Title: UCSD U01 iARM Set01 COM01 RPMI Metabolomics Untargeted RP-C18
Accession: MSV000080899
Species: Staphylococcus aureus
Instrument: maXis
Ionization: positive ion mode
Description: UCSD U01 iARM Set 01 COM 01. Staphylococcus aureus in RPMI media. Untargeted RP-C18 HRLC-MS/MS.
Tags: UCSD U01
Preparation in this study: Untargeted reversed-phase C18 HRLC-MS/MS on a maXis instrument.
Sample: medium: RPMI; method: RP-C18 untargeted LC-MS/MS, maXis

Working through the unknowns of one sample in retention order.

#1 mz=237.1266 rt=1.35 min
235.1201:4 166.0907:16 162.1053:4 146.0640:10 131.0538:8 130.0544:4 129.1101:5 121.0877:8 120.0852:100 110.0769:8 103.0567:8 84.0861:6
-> Mass differences fit C3H9NO2 to 146.0640. Tentative formulas, best first: C9H21N2O3S+ (70% of fragment height).

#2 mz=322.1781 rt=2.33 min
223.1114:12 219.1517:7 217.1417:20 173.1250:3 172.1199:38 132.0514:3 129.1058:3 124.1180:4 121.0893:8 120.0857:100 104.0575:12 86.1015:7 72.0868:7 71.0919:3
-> Ion formula probably C14H25N3NaO4+. The call may need more than this one scan.

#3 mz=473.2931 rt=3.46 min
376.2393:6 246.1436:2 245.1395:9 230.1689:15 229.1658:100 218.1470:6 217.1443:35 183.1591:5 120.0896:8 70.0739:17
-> Unassigned.

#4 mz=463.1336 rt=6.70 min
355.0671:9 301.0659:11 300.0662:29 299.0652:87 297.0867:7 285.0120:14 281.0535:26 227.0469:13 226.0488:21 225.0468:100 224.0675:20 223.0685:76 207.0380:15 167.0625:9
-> Tentative formulas, best first: C16H23N4O12+ (96% of fragment height). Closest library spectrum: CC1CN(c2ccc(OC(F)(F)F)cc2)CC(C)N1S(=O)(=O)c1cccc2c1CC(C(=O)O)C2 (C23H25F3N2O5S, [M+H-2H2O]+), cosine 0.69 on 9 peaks; too weak to name it.
